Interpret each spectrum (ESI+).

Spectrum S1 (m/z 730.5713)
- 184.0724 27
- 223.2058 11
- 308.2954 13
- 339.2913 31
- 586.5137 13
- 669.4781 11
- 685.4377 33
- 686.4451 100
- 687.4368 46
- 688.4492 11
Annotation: Tentative composition C41H81NO7P+. Much of the strong signal is not assigned to this ion. It comes off at 13.1 min.

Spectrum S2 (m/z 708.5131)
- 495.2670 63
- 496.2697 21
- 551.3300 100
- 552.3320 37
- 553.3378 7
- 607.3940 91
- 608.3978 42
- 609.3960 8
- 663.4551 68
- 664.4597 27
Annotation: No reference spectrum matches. Ranked ion formulas (unconfirmed): C37H75NO9P+ 0.26. Precursor loses C2H7N to 663.4551. It comes off at 13.1 min.

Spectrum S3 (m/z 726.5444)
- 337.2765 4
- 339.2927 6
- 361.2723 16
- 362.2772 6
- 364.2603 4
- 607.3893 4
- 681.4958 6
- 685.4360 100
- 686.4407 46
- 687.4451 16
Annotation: The ion is C41H77NO7P+. A better scan would help confirm this. Much of the strong signal is not assigned to this ion. It comes off at 13.1 min.

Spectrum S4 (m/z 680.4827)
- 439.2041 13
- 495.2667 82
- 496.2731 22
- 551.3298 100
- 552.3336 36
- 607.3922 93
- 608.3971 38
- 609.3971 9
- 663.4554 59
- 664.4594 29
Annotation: [M+NH4]+ of C42H63O4P; best candidate, uncertain: Tris(2,4-di-tert-butylphenyl)phosphate, CC(C)(C)c1ccc(OP(=O)(Oc2ccc(C(C)(C)C)cc2C(C)(C)C)Oc2ccc(C(C)(C)C)cc2C(C)(C)C)c(C(C)(C)C)c1. Likely class: Organic phosphoric acids and derivatives. Estimated probability 0.63. It comes off at 13.1 min.
Structure candidates for C42H63O4P [M+NH4]+, most likely first: Tris(2,4-di-tert-butylphenyl)phosphate, CC(C)(C)c1ccc(OP(=O)(Oc2ccc(C(C)(C)C)cc2C(C)(C)C)Oc2ccc(C(C)(C)C)cc2C(C)(C)C)c(C(C)(C)C)c1: 63%; not listed: 37%
Peaks: m/z 439.2041 C26H32O4P+; m/z 495.2667 C30H40O4P+; m/z 551.3298 C34H48O4P+; m/z 607.3922 C38H56O4P+ loss of C4H11N; m/z 663.4554 C42H64O4P+ loss of NH3

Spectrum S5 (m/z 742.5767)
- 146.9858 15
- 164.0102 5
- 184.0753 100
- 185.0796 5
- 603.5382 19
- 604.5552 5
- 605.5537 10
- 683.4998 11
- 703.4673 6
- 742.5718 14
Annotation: Probably PC O-34:3, C42H80NO7P, as [M+H]+. A better scan would help confirm this. Estimated probability 0.71. It comes off at 13.1 min.
Peaks: m/z 164.0102 C4H7NO4P+; m/z 184.0753 C12H10NO+; m/z 603.5382 C39H71O4+; m/z 605.5537 C39H73O4+; m/z 683.4998 C39H72O7P+ loss of C3H9N; m/z 742.5718 C42H81NO7P+ precursor

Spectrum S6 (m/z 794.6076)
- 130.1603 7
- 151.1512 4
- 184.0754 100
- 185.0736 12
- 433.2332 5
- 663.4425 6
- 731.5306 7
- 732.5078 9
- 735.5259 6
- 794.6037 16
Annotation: C46H85NO7P+; most likely C46H84NO7P as [M+H]+. No structure assigned. A better scan would help confirm this. Estimated probability 0.78. It comes off at 13.1 min.
Peaks: m/z 130.1603 C8H20N+; m/z 184.0754 C12H10NO+; m/z 731.5306 C44H76O6P+ loss of C2H9NO; m/z 735.5259 C43H76O7P+ loss of C3H9N; m/z 794.6037 C46H85NO7P+ precursor

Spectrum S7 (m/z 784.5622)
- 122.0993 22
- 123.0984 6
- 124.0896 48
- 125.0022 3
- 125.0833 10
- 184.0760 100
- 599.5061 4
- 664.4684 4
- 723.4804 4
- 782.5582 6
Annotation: Likely arachidonoyl monothiophosphatidylcholine, CCCCCC=CCC=CCC=CCC=CCCCC(=O)SC(COCCCCCCCCCCCCCCCC)COP(=O)(O)OCC[N+](C)(C)C or a close isomer (C44H83NO6PS, [M]+). Estimated probability 0.83. It comes off at 13.1 min.
Structure candidates for C44H83NO6PS [M]+, most likely first: arachidonoyl monothiophosphatidylcholine, CCCCCC=CCC=CCC=CCC=CCCCC(=O)SC(COCCCCCCCCCCCCCCCC)COP(=O)(O)OCC[N+](C)(C)C: 83%; not listed: 17%
Peaks: m/z 184.0760 C12H10NO+

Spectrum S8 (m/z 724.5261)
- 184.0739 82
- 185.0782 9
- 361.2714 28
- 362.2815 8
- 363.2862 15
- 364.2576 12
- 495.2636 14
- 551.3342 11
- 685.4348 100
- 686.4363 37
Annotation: Tentative composition C39H76NNaO7P+. This ion alone may not settle the call. Much of the strong signal is not assigned to this ion. It comes off at 13.1 min.

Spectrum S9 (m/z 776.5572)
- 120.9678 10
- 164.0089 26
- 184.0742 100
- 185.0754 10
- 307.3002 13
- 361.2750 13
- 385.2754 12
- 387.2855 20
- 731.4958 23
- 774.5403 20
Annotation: Tentative composition C45H79NO7P+. Likely class: Glycerophospholipids. Estimated probability 0.75. It comes off at 13.1 min.
Peaks: m/z 120.9678 C2H2O4P+; m/z 164.0089 C4H7NO4P+; m/z 307.3002 C21H39O+; m/z 361.2750 C23H37O3+; m/z 387.2855 C25H39O3+; m/z 731.4958 C43H72O7P+ loss of C2H7N

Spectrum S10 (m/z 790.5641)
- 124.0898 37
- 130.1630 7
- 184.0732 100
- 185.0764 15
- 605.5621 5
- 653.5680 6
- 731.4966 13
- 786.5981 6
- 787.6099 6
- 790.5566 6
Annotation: A weak lead: PC 34:2;O2, C42H80NO10P, [M+H]+. A better scan would help confirm this. Estimated probability 0.52. It comes off at 13.1 min.
Peaks: m/z 605.5621 C36H78O4P+; m/z 790.5566 C42H81NO10P+ precursor

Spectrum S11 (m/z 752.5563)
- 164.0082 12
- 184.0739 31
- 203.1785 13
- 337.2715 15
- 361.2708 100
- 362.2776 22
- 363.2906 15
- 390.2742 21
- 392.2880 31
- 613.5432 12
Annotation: Probably PE O-36:2, C41H80NO7P, as [M+Na]+. This ion alone may not settle the call. Estimated probability 0.90. It comes off at 13.1 min.
Peaks: m/z 164.0082 C2H8NNaO4P+; m/z 363.2906 C23H39O3+

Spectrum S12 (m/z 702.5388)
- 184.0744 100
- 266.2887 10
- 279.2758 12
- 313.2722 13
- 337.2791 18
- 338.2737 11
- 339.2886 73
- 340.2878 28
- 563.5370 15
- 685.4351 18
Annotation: Tentative composition C39H77NO7P+. Likely class: Glycerophospholipids. Estimated probability 0.89. It comes off at 13.1 min.
Peaks: m/z 313.2722 C19H37O3+; m/z 339.2886 C21H39O3+; m/z 563.5370 C37H71O3+

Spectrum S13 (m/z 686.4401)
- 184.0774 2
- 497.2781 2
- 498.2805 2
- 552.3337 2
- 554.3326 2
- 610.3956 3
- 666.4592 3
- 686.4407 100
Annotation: Tentative composition C36H65NO9P+. A better scan would help confirm this. It comes off at 13.2 min.

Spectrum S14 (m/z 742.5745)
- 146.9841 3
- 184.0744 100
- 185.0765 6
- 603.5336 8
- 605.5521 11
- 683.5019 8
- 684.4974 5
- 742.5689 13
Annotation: Probably PC O-34:3, C42H80NO7P, as [M+H]+. Estimated probability 0.77. It comes off at 13.2 min.
Peaks: m/z 603.5336 C39H71O4+; m/z 605.5521 C39H73O4+; m/z 683.5019 C39H72O7P+ loss of C3H9N; m/z 684.4974 C38H71NO7P+ loss of C4H10; m/z 742.5689 C42H81NO7P+ precursor

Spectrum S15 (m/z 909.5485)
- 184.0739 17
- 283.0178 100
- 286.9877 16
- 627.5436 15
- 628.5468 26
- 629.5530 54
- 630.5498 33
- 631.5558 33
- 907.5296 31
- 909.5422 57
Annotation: A weak lead: PI 38:4, C47H83O13P, [M+Na]+. Estimated probability 0.58. It comes off at 13.3 min.

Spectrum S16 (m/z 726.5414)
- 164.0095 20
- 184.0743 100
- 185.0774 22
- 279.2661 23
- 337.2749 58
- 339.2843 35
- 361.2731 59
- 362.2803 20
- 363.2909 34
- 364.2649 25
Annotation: Tentative composition C41H77NO7P+. Estimated probability 0.58. It comes off at 13.3 min.
Peaks: m/z 164.0095 C4H7NO4P+; m/z 279.2661 C19H35O+; m/z 337.2749 C21H37O3+; m/z 361.2731 C23H37O3+

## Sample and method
Organism: Homo sapiens
Mass spectrometer: maXis
Sample metadata: method: Bruker maXis Impact II, C18 reversed-phase LC-MS/MS; material: sputum; extract: ethyl acetate and methanol; clinical group: cystic fibrosis
Title: Longitudinal CF Sputum Samples
Accession: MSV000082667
